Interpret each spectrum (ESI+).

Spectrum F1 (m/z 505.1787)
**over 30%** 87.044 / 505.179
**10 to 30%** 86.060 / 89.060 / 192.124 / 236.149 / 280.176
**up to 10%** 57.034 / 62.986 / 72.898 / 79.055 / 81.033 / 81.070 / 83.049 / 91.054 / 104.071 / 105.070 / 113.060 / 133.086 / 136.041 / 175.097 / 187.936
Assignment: Fragments with one fitting formula: 113.060 C6H9O2+, 105.070 C8H9+, 104.071 C4H10NO2+, 91.054 C7H7+, 89.060 C4H9O2+, 87.044 C4H7O2+, 86.060 C4H8NO+, 83.049 C5H7O+, 81.070 C6H9+, 81.033 C5H5O+, 79.055 C6H7+, 57.034 C3H5O+. Candidate ion formulas, none certain: C22H30N2NaO10+ 0.14. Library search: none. Eluted at 2.4 min.

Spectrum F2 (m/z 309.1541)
**over 30%** 87.044 [C4H7O2+] / 103.039 [C4H7O3+]
**10 to 30%** 59.050 [C3H7O+] / 73.029 [C3H5O2+] / 88.048 / 89.060 [C4H9O2+] / 103.076 [C5H11O2+] / 133.086
**up to 10%** 57.048 / 73.065 / 74.032 / 99.044 / 102.055 / 107.070 / 112.022 / 113.059 / 115.076 [C6H11O2+] / 119.880 / 121.088 / 131.071 [C6H11O3+] / 147.065 [C6H11O4+] / 189.245 / 249.018
Assignment: Ion formula probably C13H25O8+. Eluted at 2.4 min.

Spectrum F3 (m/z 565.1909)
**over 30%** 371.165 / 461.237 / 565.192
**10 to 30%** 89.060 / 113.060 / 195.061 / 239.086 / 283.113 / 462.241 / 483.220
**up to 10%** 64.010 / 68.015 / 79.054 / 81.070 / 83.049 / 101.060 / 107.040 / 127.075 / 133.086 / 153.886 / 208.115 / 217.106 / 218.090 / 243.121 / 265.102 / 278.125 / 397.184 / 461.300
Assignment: Ion formula probably C25H34NaO13+. A better scan would help confirm this. Eluted at 2.4 min.

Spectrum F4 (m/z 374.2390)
**over 30%** 87.044 [C4H7O2+] / 89.060 [C4H9O2+] / 131.071 [C6H11O3+]
**10 to 30%** 133.086
**up to 10%** 59.050 [C3H7O+] / 69.034 / 73.029 / 73.065 / 88.048 / 95.049 / 103.039 / 103.076 [C5H11O2+] / 113.060 [C6H9O2+] / 117.091 / 121.086 / 134.090 / 163.097 / 165.113 / 175.097 [C8H15O4+] / 177.113 / 195.123 / 201.113 / 207.123 / 219.123 / 239.149 [C10H23O6+] / 251.150 / 269.160 / 307.176
Assignment: Ion formula probably C15H36NO9+. Eluted at 2.4 min.
Candidates for C15H32O9 [M+NH4]+, with the chance of each: COC(O)COCCOCCOCCOCCOCCOCCO 41%; none of these 59%

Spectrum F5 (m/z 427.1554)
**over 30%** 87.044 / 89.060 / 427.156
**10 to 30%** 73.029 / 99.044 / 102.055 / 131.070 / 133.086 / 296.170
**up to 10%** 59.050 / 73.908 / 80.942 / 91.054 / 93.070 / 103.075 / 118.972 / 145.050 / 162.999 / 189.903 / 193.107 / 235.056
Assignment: Candidate ion formulas, none certain: C15H27N2O12+ 0.74. Top candidate: [M+H]+ of C15H26N2O12. Assuming C15H27N2O12+: main product ions: 296.170 C12H26NO7+, 235.056 C7H11N2O7+, 193.107 C8H17O5+, 162.999 C3H3N2O6+, 145.050 C6H9O4+, 131.070 C6H11O3+, 103.075 C5H11O2+, 102.055 C4H8NO2+, 99.044 C5H7O2+, 93.070 C7H9+, 89.060 C4H9O2+, 87.044 C4H7O2+, 73.029 C3H5O2+, 59.050 C3H7O+. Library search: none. Eluted at 2.4 min.

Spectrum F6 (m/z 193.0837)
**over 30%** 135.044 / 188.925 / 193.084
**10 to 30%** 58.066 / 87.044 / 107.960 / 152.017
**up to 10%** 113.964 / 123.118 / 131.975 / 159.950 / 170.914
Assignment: Ion formula probably C9H14NaO3+. A better scan would help confirm this. Eluted at 2.4 min.

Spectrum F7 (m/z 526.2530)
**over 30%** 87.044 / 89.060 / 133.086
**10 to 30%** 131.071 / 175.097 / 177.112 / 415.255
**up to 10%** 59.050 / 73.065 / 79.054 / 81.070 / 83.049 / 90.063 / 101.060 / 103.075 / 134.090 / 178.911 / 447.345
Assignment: Fragments with one fitting formula: 131.071 C6H11O3+, 89.060 C4H9O2+, 87.044 C4H7O2+, 83.049 C5H7O+, 59.050 C3H7O+. Formula: undetermined. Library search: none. Eluted at 2.4 min.

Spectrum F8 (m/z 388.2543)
**over 30%** 89.060 [C4H9O2+ from *CCOCCO] / 133.086
**10 to 30%** 177.112 / 371.228 [C16H35O9+ loss of NH3]
**up to 10%** 73.065 / 87.044 [C4H7O2+] / 90.063 / 107.070 / 131.070 / 134.089 / 221.139 / 283.175 / 327.201 / 372.231
Assignment: [M+NH4]+ of C16H34O9, probably Octaethylene glycol, OCCOCCOCCOCCOCCOCCOCCOCCO. Class: Organooxygen compounds. Eluted at 2.4 min.
Candidates for C16H34O9 [M+NH4]+, with the chance of each: Octaethylene glycol, OCCOCCOCCOCCOCCOCCOCCOCCO 90%; none of these 10%

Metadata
Acquired on: Q Exactive
Sample: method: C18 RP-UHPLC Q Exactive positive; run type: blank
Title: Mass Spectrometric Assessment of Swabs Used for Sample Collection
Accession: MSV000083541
